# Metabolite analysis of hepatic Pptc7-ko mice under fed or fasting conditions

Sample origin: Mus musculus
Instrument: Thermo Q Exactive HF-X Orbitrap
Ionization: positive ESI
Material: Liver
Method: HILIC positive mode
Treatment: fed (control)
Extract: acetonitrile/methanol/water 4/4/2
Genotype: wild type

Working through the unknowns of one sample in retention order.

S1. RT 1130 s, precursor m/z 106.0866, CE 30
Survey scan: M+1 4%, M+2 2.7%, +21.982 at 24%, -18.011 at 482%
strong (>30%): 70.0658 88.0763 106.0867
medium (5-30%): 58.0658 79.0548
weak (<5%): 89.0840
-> Tentatively Diethanolamine, OCCNCCO (C4H11NO2, [M+H]+).
Structure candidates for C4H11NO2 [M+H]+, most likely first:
- Diethanolamine, OCCNCCO 61%
- other 39%
Assigned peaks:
- 58.0658 C3H8N+
- 70.0658 C4H8N+
- 88.0763 C4H10NO+
- 106.0867 C4H12NO2+ (precursor)

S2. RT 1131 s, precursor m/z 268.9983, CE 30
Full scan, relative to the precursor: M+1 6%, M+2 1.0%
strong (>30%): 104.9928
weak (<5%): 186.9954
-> Reads as salt cluster ion (C6H9O6Na4+).

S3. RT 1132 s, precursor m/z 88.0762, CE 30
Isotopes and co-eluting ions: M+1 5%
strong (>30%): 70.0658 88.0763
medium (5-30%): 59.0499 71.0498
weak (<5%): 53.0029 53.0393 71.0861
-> Ion C4H10NO+, likely [M+H]+ of C4H9NO; structure open.
Structure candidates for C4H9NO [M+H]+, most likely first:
- 3-aminobut-3-en-2-ol, C=C(N)C(C)O 12%
- 1-aminobut-3-en-1-ol, C=CCC(N)O 4%
- 2-methylazetidin-2-ol, CC1(O)CCN1 4%
- other 80%
Assigned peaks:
- 53.0393 C4H5+
- 59.0499 C3H7O+
- 70.0658 C4H8N+
- 71.0498 C4H7O+
- 88.0763 C4H10NO+ (precursor)

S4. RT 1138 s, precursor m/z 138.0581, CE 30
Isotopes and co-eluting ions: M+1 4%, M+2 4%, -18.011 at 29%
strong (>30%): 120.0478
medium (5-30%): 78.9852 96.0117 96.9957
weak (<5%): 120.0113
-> Precursor loses H2O to 120.0478. Tentative formulas, best first: C4H12NO2S+, score 0.82. Top candidate: [M+H]+ of C4H11NO2S. Assuming C4H12NO2S+: fragment formulas: 120.0478 C4H10NOS+, 96.0117 CH6NO2S+, 78.9852 CH3O2S+.

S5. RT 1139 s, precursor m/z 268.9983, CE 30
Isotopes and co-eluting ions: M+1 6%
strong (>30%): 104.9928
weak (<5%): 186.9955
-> Reads as salt cluster ion (C6H9O6Na4+).

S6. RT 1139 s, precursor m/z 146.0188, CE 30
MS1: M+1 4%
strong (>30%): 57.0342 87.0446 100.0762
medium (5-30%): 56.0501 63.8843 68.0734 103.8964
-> No annotation.

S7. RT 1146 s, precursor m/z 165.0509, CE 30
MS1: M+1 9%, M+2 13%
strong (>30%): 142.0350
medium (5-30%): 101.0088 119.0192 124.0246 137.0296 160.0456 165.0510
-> Reads as magnesium adduct ion (MgC6H9N2O2+).

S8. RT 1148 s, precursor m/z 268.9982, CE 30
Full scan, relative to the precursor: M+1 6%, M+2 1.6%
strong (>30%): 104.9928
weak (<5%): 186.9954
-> Reads as salt cluster ion (C6H9O6Na4+).
